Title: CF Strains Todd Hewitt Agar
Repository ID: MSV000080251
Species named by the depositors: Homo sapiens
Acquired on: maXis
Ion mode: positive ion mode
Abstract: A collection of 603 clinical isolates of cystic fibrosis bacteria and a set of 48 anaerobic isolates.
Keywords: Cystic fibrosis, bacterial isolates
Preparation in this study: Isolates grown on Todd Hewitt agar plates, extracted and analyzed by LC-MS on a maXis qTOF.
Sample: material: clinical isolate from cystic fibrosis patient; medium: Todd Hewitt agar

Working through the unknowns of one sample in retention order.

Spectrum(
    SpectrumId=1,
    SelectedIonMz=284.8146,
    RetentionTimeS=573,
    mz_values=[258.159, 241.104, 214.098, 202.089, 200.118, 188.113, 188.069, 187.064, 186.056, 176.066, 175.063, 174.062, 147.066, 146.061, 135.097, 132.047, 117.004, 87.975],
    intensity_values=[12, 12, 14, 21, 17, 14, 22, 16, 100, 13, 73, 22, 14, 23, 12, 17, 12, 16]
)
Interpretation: Not annotated.

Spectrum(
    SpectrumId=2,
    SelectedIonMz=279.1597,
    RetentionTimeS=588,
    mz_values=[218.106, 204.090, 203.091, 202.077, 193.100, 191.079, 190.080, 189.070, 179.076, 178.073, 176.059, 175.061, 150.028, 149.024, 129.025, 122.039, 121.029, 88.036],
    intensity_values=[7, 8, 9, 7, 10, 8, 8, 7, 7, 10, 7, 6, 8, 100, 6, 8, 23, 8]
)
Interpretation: C16H23O4+; most likely C16H22O4 as [M+H]+. No structure assigned. Estimated probability 0.85.
Assigned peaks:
121.029 C7H5O2+ loss of C9H18O2
149.024 C8H5O3+ loss of C8H18O
193.100 C15H13+ loss of CH10O4
Chance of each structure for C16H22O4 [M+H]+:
Dibutyl phthalate, CCCCOC(=O)c1ccccc1C(=O)OCCCC (25%)
Diisobutyl phthalate, CC(C)COC(=O)c1ccccc1C(=O)OCC(C)C (3%)
something else (72%)

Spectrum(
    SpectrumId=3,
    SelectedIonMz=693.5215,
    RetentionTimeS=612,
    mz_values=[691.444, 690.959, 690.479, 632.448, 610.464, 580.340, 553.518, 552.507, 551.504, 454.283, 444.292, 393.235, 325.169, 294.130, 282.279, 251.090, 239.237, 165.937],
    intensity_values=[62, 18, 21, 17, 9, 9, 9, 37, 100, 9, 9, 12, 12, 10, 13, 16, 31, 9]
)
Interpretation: Unknown.

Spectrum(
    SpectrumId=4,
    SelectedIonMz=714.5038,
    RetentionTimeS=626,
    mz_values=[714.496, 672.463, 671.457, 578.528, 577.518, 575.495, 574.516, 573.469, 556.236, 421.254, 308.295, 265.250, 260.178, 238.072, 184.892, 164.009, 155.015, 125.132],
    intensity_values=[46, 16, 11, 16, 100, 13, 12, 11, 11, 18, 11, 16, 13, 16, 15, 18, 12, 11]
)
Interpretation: A weak lead: PE 32:0, C37H74NO8P, [M+Na]+. Another ion of the same compound would help confirm this. Estimated probability 0.57.
Assigned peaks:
125.132 C9H17+
308.295 C20H38NO+
574.516 C35H69NNaO3+ loss of C2H5O5P
578.528 C33H73NO4P+ loss of C4HNaO4
671.457 C35H69NaO8P+ loss of C2H5N
714.496 C37H74NNaO8P+ precursor

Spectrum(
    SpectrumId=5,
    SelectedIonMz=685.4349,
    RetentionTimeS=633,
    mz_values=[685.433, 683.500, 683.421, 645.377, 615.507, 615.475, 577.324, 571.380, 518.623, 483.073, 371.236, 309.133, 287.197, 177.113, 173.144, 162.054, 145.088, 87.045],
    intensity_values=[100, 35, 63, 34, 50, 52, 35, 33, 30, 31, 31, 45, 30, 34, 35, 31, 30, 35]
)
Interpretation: Best ion formula, uncertain: C42H63NaO4P+. Another ion of the same compound would help confirm this. Some main peaks are unassigned, so the spectrum may be mixed.

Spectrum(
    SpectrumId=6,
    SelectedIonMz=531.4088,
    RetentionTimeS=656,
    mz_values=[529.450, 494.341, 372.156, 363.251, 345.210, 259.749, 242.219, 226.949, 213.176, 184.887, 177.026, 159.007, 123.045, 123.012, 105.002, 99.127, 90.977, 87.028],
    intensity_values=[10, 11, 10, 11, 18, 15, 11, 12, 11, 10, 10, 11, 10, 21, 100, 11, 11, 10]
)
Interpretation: C30H59O5S+; most likely C30H58O5S as [M+H]+. No structure assigned.

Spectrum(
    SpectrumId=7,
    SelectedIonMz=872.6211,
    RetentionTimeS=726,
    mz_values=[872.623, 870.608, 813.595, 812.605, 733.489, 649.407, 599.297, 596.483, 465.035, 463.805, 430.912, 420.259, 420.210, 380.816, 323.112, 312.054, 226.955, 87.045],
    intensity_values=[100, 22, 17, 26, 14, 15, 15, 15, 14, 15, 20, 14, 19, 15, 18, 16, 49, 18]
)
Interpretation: Low-mass fragments fit 87.045 C4H7O2+.

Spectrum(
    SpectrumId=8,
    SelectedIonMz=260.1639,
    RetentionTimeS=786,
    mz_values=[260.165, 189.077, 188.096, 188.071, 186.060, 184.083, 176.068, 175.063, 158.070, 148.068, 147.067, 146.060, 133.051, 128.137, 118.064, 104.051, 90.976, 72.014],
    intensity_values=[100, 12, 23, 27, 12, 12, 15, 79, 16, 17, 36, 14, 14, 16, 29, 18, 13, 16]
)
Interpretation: [M+H]+ of C16H21NO2; probably 2-heptyl-3-hydroxy-4(1H)-Quinolone, CCCCCCCc1nc2ccccc2c(O)c1O or a near isomer. Estimated probability 0.75.
Assigned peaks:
118.064 C8H8N+ loss of C8H14O2
146.060 C9H8NO+ loss of C7H14O
188.071 C11H10NO2+ loss of C5H12
260.165 C16H22NO2+ precursor
Chance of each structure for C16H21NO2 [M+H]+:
2-heptyl-3-hydroxy-4(1H)-Quinolone, CCCCCCCc1nc2ccccc2c(O)c1O (43%)
something else (57%)
